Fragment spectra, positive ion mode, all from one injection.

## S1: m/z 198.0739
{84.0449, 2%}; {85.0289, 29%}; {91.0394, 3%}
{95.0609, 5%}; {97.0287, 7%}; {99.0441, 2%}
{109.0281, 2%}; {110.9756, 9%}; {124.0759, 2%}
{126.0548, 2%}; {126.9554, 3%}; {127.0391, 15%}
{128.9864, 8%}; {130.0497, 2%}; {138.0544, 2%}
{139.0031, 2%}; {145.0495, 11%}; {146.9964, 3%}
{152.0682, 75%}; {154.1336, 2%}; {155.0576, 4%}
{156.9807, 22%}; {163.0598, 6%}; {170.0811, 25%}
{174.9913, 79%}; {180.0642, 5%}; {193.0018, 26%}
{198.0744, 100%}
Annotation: Mass differences fit CH2O2 to 152.0682. By mass alone: 145.0495 C6H9O4+, 95.0609 C5H7N2+, 85.0289 C4H5O2+. No confident formula. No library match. tR 0.9 min.

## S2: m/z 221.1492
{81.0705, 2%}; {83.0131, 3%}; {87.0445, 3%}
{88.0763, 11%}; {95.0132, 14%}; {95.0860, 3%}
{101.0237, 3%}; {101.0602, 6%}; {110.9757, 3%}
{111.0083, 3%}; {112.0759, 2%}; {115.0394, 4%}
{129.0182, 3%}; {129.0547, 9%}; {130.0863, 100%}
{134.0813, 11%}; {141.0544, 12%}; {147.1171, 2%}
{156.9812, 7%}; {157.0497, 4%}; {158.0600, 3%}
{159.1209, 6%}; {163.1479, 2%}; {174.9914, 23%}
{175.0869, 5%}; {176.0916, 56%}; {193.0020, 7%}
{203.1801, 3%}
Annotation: C9H21N2O4+; most likely C9H17NO4 as [M+NH4]+. No structure assigned. Class: Carboxylic acids and derivatives. tR 0.9 min.
Assigned peaks: m/z 176.0916 C7H14NO4+ (C2H7N lost); m/z 134.0813 C5H12NO3+ (C4H9NO lost); m/z 130.0863 C6H12NO2+ (C3H9NO2 lost); m/z 129.0547 C6H9O3+ (C3H12N2O lost); m/z 101.0602 C5H9O2+; m/z 95.0132 C5H3O2+; m/z 88.0763 C4H10NO+

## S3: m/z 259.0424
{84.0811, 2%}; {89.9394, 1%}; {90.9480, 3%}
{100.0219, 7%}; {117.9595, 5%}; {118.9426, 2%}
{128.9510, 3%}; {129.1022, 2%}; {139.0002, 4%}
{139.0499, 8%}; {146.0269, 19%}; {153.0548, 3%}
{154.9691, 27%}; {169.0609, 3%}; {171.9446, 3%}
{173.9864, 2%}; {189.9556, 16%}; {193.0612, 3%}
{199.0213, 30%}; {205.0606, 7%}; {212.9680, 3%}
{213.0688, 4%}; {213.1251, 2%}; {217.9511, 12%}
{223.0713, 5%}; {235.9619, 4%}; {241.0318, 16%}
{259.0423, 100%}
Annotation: C8H12NaO8+; most likely C8H12O8 as [M+Na]+. No structure assigned. tR 0.9 min.

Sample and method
Organism: Stachytarpheta cayennensis
Mass spectrometer: Q Exactive
Material: plant
Extract: methanol-water (4:1)
Latitude and longitude as deposited: 21.63 N, 158.04 W
Method: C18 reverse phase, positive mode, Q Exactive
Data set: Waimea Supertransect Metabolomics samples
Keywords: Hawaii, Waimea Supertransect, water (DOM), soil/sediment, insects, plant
